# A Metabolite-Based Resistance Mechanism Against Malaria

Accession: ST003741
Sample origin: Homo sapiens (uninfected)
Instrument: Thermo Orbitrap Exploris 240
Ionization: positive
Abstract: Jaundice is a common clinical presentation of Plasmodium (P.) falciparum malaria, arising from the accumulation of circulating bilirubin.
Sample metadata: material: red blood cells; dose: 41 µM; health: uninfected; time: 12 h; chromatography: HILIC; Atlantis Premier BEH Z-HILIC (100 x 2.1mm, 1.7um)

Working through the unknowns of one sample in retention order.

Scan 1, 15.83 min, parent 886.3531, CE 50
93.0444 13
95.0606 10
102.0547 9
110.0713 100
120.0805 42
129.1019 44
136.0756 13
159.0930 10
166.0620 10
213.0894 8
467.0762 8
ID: Small ions: 136.0756 C8H10NO+, 129.1019 C6H13N2O+, 120.0805 C8H10N+, 110.0713 C5H8N3+, 102.0547 C4H8NO2+, 95.0606 C5H7N2+, 93.0444 C5H5N2+. The spectrum may be mixed.

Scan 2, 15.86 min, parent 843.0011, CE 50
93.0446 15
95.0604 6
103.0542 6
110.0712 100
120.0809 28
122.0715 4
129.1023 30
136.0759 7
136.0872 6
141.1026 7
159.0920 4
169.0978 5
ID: Small ions: 136.0872 C7H10N3+, 136.0759 C8H10NO+, 129.1023 C6H13N2O+, 120.0809 C8H10N+, 110.0712 C5H8N3+, 103.0542 C8H7+, 95.0604 C5H7N2+, 93.0446 C5H5N2+. The spectrum may be mixed.

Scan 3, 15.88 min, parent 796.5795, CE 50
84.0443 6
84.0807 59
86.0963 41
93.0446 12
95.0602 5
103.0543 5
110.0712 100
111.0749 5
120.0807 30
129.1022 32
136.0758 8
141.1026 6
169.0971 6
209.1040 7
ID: Small ions: 169.0971 C8H13N2O2+, 136.0758 C8H10NO+, 129.1022 C6H13N2O+, 120.0807 C8H10N+, 110.0712 C5H8N3+, 95.0602 C5H7N2+, 93.0446 C5H5N2+, 86.0963 C5H12N+, 84.0807 C5H10N+, 84.0443 C4H6NO+. The spectrum may be mixed.

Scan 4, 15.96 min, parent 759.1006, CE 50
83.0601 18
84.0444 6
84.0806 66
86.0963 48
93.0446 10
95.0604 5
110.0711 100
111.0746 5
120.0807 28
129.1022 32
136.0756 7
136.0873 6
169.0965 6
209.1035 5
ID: Small ions: 169.0965 C8H13N2O2+, 136.0756 C8H10NO+, 129.1022 C6H13N2O+, 120.0807 C8H10N+, 110.0711 C5H8N3+, 93.0446 C5H5N2+, 86.0963 C5H12N+, 84.0806 C5H10N+, 84.0444 C4H6NO+, 83.0601 C4H7N2+.

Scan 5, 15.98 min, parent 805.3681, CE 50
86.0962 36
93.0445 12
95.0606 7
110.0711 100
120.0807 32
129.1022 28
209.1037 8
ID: Small ions: 129.1022 C6H13N2O+, 120.0807 C8H10N+, 110.0711 C5H8N3+, 95.0606 C5H7N2+, 93.0445 C5H5N2+, 86.0962 C5H12N+. The spectrum may be mixed.

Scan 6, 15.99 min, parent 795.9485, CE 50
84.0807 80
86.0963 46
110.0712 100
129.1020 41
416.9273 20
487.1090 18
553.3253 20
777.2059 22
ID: Small ions: 129.1020 C6H13N2O+, 110.0712 C5H8N3+, 86.0963 C5H12N+, 84.0807 C5H10N+. The spectrum may be mixed.

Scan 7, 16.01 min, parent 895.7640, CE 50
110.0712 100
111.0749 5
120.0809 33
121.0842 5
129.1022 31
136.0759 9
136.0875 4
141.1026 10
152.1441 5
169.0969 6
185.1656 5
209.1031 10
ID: Small ions: 169.0969 C8H13N2O2+, 136.0759 C8H10NO+, 129.1022 C6H13N2O+, 120.0809 C8H10N+, 110.0712 C5H8N3+. The spectrum may be mixed.

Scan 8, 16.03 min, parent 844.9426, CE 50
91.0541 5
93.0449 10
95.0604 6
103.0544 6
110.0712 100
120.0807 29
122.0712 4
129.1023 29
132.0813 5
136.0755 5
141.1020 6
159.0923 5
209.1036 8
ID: Small ions: 141.1020 C7H13N2O+, 136.0755 C8H10NO+, 129.1023 C6H13N2O+, 120.0807 C8H10N+, 110.0712 C5H8N3+, 103.0544 C8H7+, 95.0604 C5H7N2+, 93.0449 C5H5N2+. The spectrum may be mixed.
